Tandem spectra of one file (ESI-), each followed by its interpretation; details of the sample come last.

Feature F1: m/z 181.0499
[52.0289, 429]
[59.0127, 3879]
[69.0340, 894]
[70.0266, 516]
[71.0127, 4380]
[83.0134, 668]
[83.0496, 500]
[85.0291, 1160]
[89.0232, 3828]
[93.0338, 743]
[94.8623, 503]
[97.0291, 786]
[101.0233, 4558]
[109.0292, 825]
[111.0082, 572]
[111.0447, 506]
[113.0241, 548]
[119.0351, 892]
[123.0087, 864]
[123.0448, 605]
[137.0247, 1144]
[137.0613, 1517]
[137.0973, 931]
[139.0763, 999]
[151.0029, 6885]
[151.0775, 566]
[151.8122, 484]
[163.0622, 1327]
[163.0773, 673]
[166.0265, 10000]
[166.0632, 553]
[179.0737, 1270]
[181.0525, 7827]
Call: Ranked ion formulas (unconfirmed): C9H9O4- (67% of fragment height). Under C9H9O4-: fragments: 123.0448 C7H7O2-, 113.0241 C5H5O3-, 111.0447 C6H7O2-, 111.0082 C5H3O3-, 109.0292 C6H5O2-, 101.0233 C4H5O3-, 97.0291 C5H5O2-, 93.0338 C6H5O-, 89.0232 C3H5O3-, 85.0291 C4H5O2-, 83.0496 C5H7O-, 83.0134 C4H3O2-, 71.0127 C3H3O2-, 69.0340 C4H5O-, 59.0127 C2H3O2-. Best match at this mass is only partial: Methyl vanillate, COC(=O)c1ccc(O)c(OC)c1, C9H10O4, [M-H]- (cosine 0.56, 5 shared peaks). The spectrum may be mixed. Elutes at 0.1 min. Energy setting: 40.

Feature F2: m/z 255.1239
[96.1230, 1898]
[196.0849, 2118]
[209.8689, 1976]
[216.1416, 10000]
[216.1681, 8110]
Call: Ion formula probably C13H19O5-. Much of the strong signal is not assigned to this ion. Elutes at 0.1 min. Energy setting: 40.

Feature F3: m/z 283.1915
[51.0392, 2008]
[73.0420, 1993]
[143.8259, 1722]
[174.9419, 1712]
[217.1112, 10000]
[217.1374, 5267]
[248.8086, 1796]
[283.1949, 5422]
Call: Ion formula probably C16H27O4-. The spectrum may be mixed. Elutes at 0.4 min. Energy setting: 40.

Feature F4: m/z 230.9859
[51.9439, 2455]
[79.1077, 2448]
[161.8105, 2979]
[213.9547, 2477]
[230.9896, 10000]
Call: Likely inorganic or metal-containing ion. Estimated probability 0.65. The spectrum may be mixed. Elutes at 0.5 min. Energy setting: 40.

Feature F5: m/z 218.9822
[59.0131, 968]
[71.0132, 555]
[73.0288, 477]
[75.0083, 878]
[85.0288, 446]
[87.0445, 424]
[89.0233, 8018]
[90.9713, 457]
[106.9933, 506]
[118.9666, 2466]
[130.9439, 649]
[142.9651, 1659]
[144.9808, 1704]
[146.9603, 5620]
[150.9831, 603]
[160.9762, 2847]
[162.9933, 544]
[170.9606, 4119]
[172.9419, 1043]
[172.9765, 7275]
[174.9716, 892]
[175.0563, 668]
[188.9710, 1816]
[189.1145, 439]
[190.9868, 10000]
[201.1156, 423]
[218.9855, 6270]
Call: Losses from the precursor: CO to 190.9868. Ranked ion formulas (unconfirmed): C3H9O7P2- (77% of fragment height). Under C3H9O7P2-: fragments: 190.9868 C2H9O6P2-, 188.9710 C2H7O6P2-, 172.9765 C2H7O5P2-, 170.9606 C2H5O5P2-, 160.9762 CH7O5P2-, 146.9603 H5O5P2-, 144.9808 CH7O4P2-, 142.9651 CH5O4P2-, 89.0233 C3H5O3-, 75.0083 C2H3O3-, 73.0288 C3H5O2-, 71.0132 C3H3O2-, 59.0131 C2H3O2-. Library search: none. The spectrum may be mixed. Elutes at 0.5 min. Energy setting: 40.

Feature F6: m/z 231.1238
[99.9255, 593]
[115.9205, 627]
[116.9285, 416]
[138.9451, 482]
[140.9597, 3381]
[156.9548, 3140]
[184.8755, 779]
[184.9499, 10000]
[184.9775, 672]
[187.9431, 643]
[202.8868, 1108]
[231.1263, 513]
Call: Ion formula probably C11H19O5-. Another ion of the same compound would help confirm this. Much of the strong signal is not assigned to this ion. The spectrum may be mixed. Elutes at 0.5 min. Energy setting: 40.

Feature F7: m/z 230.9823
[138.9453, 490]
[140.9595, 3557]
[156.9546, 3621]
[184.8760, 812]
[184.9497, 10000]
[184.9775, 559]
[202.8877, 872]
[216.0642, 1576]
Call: Likely inorganic or metal-containing ion. Estimated probability 0.65. The spectrum may be mixed. Elutes at 0.5 min. Energy setting: 40.

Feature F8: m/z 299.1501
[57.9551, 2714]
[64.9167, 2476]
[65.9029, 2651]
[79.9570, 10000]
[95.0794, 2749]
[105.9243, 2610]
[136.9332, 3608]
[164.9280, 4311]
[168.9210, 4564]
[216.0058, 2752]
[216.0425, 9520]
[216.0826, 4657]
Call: Ion formula probably C15H23O6-. Another ion of the same compound would help confirm this. The spectrum may be mixed. Elutes at 0.5 min. Energy setting: 40.

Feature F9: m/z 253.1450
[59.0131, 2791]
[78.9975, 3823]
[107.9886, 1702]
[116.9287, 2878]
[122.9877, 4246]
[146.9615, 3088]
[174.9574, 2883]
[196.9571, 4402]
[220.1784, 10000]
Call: Ion formula probably C14H21O4-. Much of the strong signal is not assigned to this ion. Elutes at 0.5 min. Energy setting: 40.

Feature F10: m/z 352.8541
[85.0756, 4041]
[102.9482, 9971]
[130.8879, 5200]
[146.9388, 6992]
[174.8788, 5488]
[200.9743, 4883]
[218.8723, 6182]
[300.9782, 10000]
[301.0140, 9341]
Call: Likely inorganic or metal-containing ion. Estimated probability 0.65. Elutes at 0.6 min. Energy setting: 40.

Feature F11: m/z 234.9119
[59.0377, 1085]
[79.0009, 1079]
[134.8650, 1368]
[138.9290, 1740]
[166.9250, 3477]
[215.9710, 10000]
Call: Likely inorganic or metal-containing ion. Estimated probability 0.65. The spectrum may be mixed. Elutes at 0.6 min. Energy setting: 40.

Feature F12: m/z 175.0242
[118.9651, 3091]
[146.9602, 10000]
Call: Likely inorganic or metal-containing ion. Estimated probability 0.80. The spectrum may be mixed. Elutes at 0.6 min. Energy setting: 40.

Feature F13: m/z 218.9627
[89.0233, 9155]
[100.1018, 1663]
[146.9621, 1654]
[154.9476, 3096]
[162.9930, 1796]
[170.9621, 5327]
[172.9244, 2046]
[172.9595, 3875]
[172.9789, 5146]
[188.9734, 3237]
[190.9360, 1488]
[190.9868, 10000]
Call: Likely inorganic or metal-containing ion. Estimated probability 0.80. The spectrum may be mixed. Elutes at 0.7 min. Energy setting: 40.

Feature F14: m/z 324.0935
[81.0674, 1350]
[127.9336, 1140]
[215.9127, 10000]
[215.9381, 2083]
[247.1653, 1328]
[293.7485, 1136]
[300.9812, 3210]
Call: Ion formula probably C11H18NO10-. Much of the strong signal is not assigned to this ion. Elutes at 0.8 min. Energy setting: 40.

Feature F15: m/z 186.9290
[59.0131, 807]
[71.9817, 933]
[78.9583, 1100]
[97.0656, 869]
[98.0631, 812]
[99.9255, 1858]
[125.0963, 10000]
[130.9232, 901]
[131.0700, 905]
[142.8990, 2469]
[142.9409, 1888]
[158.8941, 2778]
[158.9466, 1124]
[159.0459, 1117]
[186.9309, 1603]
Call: No formula scored well. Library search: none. The spectrum may be mixed. Elutes at 0.8 min. Energy setting: 40.

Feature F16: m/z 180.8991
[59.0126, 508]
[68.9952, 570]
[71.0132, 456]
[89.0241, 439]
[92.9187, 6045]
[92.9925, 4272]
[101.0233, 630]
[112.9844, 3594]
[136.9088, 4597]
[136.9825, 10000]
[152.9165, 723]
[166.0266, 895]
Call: Losses from the precursor: CO2 to 136.9088. No formula scored well. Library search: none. The spectrum may be mixed. Elutes at 0.9 min. Energy setting: 40.

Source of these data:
Sample origin: Triticum aestivum
Instrument: Thermo Q Exactive HF-X Orbitrap
Run details: method: negative polarity, C18; strain: Zhengmai 7698; extract: 80% methanol; material: grain; sample source: wheat grains; cultivar: ZM7698
Study: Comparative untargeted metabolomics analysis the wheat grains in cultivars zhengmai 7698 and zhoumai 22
